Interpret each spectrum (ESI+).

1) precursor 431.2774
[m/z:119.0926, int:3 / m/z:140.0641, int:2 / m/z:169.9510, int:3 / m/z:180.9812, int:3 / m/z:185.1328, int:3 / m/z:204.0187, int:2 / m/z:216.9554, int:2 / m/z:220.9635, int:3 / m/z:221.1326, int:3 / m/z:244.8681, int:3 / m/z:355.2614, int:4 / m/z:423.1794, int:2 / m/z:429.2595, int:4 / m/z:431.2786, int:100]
Composition C24H40NaO5+; not identified further. A better scan would help confirm this. Retention 4.8 min.

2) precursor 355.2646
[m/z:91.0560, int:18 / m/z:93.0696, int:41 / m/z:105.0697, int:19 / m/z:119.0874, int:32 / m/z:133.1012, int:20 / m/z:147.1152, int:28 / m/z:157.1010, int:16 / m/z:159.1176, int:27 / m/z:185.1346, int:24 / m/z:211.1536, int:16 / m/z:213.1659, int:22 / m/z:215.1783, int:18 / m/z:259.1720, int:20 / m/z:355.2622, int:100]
Composition C24H35O2+; not identified further. A better scan would help confirm this. Retention 4.8 min.

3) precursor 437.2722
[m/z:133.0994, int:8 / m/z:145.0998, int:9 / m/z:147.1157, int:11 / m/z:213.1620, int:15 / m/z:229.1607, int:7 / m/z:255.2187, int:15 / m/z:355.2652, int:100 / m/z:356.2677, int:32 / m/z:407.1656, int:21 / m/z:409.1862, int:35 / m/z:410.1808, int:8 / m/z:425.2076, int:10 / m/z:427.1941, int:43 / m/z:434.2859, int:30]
Best ion formula, uncertain: C25H41O4S+. A better scan would help confirm this. Retention 4.9 min.

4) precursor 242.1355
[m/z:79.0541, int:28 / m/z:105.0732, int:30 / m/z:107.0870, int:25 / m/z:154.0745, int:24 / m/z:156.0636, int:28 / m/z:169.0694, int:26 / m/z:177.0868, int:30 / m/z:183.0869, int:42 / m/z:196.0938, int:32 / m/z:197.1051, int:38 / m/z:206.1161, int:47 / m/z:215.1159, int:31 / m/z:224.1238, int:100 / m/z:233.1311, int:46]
Neutral losses: H2O to 224.1238, C2H6O to 196.0938. Formula: undetermined. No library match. Retention 4.9 min.

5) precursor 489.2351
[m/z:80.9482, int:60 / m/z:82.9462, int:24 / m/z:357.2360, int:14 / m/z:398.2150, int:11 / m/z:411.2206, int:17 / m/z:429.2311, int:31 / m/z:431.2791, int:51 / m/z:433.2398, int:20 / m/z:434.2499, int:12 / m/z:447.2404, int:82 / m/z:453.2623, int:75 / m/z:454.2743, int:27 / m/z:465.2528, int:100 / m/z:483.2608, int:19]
Formula: undetermined. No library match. Retention 4.9 min.

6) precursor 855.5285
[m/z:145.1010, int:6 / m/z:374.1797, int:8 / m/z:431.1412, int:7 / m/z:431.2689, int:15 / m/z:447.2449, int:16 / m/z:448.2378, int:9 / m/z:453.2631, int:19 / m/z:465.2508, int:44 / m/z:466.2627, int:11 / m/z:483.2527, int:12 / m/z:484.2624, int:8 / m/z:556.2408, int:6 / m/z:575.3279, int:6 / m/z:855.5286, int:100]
Small ions: 145.1010 C11H13+. Formula: undetermined. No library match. Retention 4.9 min.

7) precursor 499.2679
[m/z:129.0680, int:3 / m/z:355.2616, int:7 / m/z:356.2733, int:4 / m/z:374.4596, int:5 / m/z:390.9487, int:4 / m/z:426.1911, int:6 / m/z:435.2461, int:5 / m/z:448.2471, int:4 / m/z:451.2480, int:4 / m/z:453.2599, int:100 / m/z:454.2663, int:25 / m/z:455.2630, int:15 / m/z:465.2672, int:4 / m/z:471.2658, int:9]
Best ion formula, uncertain: C27H40NaO7+. A better scan would help confirm this. Retention 4.9 min.
Peak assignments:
  454.2663 = C26H39NaO5+•
  453.2599 = C26H38NaO5+ (loss of CH2O2)

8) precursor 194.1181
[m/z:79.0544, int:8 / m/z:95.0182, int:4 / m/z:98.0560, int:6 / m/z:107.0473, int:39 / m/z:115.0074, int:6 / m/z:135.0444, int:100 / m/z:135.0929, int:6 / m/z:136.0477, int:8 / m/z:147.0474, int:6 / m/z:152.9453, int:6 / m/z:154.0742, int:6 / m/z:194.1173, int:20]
Composition C11H16NO2+; not identified further. A better scan would help confirm this. Retention 5.0 min.
Peak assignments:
  194.1173 = C11H16NO2+ (precursor)
  135.0444 = C8H7O2+ (loss of C3H9N)
  79.0544 = C6H7+

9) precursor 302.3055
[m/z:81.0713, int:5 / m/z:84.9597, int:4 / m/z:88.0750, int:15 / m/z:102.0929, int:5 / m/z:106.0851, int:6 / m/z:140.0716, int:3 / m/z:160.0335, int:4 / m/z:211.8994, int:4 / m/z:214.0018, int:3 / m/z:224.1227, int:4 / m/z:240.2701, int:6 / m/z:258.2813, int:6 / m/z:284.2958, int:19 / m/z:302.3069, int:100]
Composition C18H40NO2+; not identified further. Retention 5.1 min.

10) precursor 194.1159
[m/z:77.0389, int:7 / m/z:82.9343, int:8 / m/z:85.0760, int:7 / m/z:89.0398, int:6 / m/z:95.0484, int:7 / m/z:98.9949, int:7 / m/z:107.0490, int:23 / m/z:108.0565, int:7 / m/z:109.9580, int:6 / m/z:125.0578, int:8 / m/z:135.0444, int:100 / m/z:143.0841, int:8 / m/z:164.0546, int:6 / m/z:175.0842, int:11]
Small ions: 85.0760 C4H9N2+. Formula: undetermined. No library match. Retention 5.1 min.

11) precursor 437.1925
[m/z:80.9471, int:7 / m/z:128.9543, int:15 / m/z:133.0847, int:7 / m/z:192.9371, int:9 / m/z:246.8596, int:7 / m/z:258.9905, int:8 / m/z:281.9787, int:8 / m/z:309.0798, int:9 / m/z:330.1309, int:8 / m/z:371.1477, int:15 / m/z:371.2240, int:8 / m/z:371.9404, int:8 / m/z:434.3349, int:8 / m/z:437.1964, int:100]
Best ion formula, uncertain: C24H30NaO6+. A better scan would help confirm this. Retention 5.5 min.

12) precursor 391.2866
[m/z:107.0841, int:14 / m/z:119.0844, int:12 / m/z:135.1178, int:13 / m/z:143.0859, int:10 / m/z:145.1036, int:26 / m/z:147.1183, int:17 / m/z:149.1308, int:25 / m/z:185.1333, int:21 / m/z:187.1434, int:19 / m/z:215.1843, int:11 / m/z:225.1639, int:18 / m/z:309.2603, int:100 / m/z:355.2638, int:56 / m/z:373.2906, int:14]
Best ion formula, uncertain: C24H39O4+. Retention 5.5 min.

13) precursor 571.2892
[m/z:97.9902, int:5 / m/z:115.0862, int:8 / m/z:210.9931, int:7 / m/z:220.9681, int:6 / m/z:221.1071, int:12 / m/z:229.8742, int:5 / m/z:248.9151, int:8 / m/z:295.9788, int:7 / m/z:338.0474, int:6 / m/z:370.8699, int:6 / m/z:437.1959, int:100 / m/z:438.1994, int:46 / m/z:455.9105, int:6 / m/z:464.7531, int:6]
Best ion formula, uncertain: C32H43O9+. A better scan would help confirm this. Retention 5.5 min.
Peak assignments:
  437.1959 = C26H29O6+

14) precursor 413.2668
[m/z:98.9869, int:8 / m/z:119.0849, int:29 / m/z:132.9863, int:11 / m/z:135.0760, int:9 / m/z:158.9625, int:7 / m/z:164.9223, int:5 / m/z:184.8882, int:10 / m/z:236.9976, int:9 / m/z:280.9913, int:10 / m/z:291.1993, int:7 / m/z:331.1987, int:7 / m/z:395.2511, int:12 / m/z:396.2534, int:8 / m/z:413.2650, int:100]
Best ion formula, uncertain: C24H38NaO4+. A better scan would help confirm this. Retention 5.7 min.

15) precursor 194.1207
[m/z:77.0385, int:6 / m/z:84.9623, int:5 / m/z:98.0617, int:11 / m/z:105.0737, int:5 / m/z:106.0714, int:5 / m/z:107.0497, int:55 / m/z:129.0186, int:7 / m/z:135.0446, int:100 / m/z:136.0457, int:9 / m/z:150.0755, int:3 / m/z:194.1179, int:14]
Formula: undetermined. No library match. Retention 5.7 min.

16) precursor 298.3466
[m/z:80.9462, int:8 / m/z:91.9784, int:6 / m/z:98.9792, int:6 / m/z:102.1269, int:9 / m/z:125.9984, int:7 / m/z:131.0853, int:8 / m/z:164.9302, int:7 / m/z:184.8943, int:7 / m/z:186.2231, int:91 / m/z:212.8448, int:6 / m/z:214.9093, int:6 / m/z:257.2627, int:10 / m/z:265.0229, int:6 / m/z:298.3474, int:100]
Best ion formula, uncertain: C20H44N+. Retention 5.8 min.

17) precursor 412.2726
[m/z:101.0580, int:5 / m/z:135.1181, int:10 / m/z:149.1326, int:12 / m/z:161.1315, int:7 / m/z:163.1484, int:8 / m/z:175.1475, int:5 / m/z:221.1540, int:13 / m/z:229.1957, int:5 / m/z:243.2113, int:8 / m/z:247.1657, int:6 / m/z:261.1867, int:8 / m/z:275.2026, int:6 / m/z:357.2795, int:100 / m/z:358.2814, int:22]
Small ions: 163.1484 C12H19+, 161.1315 C12H17+, 149.1326 C11H17+. Formula: undetermined. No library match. Retention 6.0 min.

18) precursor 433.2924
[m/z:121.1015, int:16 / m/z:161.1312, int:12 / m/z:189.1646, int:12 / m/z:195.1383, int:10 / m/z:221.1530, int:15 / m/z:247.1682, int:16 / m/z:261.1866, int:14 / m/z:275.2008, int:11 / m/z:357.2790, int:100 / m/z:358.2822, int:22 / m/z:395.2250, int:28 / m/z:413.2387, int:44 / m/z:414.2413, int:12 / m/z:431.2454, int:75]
Composition C24H42NaO5+; not identified further. Another ion of the same compound would help confirm this. Retention 6.0 min.

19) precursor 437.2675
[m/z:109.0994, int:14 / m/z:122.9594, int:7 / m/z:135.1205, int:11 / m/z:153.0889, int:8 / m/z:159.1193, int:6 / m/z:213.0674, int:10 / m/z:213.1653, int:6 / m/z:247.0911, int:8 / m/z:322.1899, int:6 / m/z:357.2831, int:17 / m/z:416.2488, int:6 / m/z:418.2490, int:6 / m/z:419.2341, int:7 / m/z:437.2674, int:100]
Best ion formula, uncertain: C26H38NaO4+. A better scan would help confirm this. Retention 6.0 min.

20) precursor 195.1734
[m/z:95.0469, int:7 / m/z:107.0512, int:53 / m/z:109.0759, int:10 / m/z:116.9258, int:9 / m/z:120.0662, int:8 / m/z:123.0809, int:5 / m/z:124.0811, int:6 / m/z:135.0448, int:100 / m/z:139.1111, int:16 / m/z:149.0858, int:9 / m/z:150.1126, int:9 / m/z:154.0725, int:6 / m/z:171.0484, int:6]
Composition C13H23O+; not identified further. A better scan would help confirm this. Much of the strong signal is not assigned to this ion. Retention 6.2 min.

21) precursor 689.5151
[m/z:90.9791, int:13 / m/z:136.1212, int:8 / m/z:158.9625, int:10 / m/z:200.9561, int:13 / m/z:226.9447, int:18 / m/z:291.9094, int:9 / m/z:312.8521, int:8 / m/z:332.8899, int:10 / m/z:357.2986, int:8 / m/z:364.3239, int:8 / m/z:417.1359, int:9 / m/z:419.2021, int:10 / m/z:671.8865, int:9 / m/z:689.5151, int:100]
Reads as inorganic or metal-containing ion. Retention 6.3 min.

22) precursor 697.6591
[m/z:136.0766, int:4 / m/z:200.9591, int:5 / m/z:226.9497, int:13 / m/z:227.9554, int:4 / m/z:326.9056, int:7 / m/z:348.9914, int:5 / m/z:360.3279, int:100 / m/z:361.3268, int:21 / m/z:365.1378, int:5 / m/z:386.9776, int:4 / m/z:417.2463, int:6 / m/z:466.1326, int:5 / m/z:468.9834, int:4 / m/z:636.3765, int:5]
Composition C44H86N2NaO2+; not identified further. A better scan would help confirm this. Retention 6.4 min.
Peak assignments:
  360.3279 = C24H42NO+

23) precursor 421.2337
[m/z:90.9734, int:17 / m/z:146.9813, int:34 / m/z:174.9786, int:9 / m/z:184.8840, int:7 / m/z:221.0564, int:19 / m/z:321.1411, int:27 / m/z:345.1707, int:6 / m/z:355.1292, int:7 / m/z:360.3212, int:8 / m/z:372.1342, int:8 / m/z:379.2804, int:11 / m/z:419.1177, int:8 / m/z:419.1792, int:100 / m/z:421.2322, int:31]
Composition C18H39NaO7P+; not identified further. A better scan would help confirm this. Retention 6.5 min.

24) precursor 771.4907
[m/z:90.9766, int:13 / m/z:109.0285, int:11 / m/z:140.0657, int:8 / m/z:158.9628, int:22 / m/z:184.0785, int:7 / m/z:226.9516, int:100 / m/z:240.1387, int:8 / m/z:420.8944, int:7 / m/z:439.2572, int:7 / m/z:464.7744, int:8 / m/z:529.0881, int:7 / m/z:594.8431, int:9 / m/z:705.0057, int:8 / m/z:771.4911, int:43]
Best ion formula, uncertain: C40H72N2O10P+. A better scan would help confirm this. Much of the strong signal is not assigned to this ion. Retention 6.6 min.

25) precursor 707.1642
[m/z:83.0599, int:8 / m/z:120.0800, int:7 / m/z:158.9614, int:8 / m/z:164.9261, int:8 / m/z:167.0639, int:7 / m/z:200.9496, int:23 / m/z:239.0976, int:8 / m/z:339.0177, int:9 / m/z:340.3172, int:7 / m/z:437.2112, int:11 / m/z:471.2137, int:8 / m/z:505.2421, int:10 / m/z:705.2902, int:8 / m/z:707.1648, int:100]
Small ions: 120.0800 C8H10N+, 83.0599 C4H7N2+. Formula: undetermined. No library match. Retention 6.6 min.

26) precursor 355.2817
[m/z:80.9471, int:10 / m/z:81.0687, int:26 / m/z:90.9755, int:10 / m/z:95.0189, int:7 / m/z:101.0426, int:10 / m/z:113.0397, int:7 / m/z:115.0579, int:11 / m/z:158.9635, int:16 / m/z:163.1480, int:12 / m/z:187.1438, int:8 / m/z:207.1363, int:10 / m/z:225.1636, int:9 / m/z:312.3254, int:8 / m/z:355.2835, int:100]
Best ion formula, uncertain: C21H39O4+. A better scan would help confirm this. Retention 6.7 min.

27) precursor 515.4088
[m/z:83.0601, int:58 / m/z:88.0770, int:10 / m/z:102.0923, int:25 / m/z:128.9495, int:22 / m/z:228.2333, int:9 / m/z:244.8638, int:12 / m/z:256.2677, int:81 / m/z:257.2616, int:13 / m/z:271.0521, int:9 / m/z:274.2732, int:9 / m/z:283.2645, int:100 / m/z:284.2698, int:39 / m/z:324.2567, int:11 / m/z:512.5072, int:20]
Small ions: 102.0923 C5H12NO+, 83.0601 C4H7N2+. Formula: undetermined. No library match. Retention 6.7 min.

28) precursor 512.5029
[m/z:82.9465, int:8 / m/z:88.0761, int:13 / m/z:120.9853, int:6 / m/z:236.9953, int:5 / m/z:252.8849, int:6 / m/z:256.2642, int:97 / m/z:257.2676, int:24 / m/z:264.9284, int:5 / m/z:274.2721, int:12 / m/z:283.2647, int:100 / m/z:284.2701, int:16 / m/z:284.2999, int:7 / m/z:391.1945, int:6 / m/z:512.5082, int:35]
Composition C32H66NO3+; not identified further. A better scan would help confirm this. Retention 6.7 min.
Peak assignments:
  512.5082 = C32H66NO3+ (precursor)
  283.2647 = C18H35O2+
  256.2642 = C16H34NO+
  88.0761 = C4H10NO+

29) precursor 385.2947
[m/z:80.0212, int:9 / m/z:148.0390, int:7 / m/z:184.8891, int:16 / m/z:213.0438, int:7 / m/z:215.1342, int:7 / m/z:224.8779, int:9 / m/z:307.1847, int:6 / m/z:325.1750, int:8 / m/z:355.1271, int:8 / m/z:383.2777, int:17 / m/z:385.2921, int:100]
Reads as siloxane background ion. A better scan would help confirm this. Retention 6.7 min.

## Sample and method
Source: Bacteroides ovatus
MS platform: maXis
Method: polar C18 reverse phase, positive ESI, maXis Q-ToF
Strain: Bacteroides ovatus 3_8_47FAA
Material: bacterial culture
Medium: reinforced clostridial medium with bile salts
Extract: methanol
Time: 72 h anaerobic incubation
Study: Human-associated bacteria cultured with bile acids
